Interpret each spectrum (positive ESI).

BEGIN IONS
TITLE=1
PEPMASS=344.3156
41.040 13
55.053 11 C4H7+
67.055 46 C5H7+
69.070 40 C5H9+
79.056 23 C6H7+
81.070 66 C6H9+
83.087 37 C6H11+
87.049 19
89.063 10
93.070 29 C7H9+
95.085 62 C7H11+
97.102 48 C7H13+
105.070 18 C8H9+
109.102 29 C8H13+
111.115 21
119.089 22
123.116 17 C9H15+
133.100 100
135.114 18
189.162 21
327.077 55
327.199 28
END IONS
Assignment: The ion is C20H42NO3+. It comes off at 9.1 min.

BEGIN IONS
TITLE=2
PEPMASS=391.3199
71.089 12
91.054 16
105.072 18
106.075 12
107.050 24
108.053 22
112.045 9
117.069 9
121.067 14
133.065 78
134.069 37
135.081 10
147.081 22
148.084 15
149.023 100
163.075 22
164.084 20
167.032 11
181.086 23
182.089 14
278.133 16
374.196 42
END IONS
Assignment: Low-mass fragments fit 91.054 C7H7+. Possible markers: 91.054 (benzyl or tropylium). No formula scored well. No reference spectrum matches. It comes off at 9.1 min.

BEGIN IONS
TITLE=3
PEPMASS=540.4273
55.058 3
67.054 3
69.073 4
80.052 2
81.070 2
81.078 2
91.054 3
107.083 2
133.085 2
135.117 4 C10H15+
137.096 3
149.134 10
177.119 4
195.143 8
252.270 3
269.173 28 C15H25O4+
311.257 28 C19H35O3+
435.412 4
505.350 8
505.391 100 C31H53O5+
505.463 14
522.471 8
END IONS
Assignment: Tentative composition C31H58NO6+. It comes off at 9.1 min.

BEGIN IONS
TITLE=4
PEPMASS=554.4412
67.057 5
80.051 3
81.070 7 C6H9+
85.065 4
86.099 4
91.053 3
93.071 3
95.085 7 C7H11+
109.102 5 C8H13+
123.119 5
127.075 3
133.097 3
135.116 4
165.123 4
167.142 3
183.139 32 C11H19O2+
205.195 3
215.183 4
233.193 8
251.200 100 C16H27O2+
269.212 43 C16H29O3+
371.091 3
END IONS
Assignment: Ion C32H60NO6+, likely [M+NH4]+ of C32H56O6; structure open. It comes off at 9.1 min.

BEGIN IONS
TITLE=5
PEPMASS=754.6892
85.104 4
149.134 2
279.264 4
296.296 9 C19H38NO+
330.175 2
331.333 4
349.341 13
364.354 7
367.362 3
381.373 6 C25H49O2+
381.395 6
423.377 3
441.346 4
441.392 100 C27H53O4+
442.387 3
459.411 5
470.386 2
645.619 13 C43H81O3+
663.668 3
683.516 3
701.541 2
736.528 4
END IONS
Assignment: Tentative composition C46H92NO6+. It comes off at 9.2 min.

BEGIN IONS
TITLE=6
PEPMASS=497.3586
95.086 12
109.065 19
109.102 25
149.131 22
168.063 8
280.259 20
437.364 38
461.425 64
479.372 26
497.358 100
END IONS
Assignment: Tentative composition C27H54KO5+. This ion alone may not settle the call. It comes off at 9.2 min.

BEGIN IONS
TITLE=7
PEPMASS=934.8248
209.190 1
349.349 4 C24H45O+
367.358 5 C24H47O2+
423.383 10 C27H51O3+
441.392 100 C27H53O4+
459.405 27 C27H55O5+
476.426 10 C34H54N+
917.593 1
END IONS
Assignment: A weak lead: MG 24:0;O, C27H54O5, [2M+NH4]+. This ion alone may not settle the call. It comes off at 9.2 min.

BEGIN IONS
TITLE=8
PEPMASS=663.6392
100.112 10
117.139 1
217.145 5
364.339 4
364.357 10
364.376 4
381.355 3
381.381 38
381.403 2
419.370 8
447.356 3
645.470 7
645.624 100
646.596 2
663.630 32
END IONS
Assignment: Tentative composition C42H83N2O3+. This ion alone may not settle the call. It comes off at 9.2 min.

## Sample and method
Source given for the study: unidentified soil organisms
Instrument: TripleTOF 5600
Study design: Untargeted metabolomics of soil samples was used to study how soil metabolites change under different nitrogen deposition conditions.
Method: positive mode, TripleTOF 5600
Material: soil
Project: Nitrogen deposition soil samples
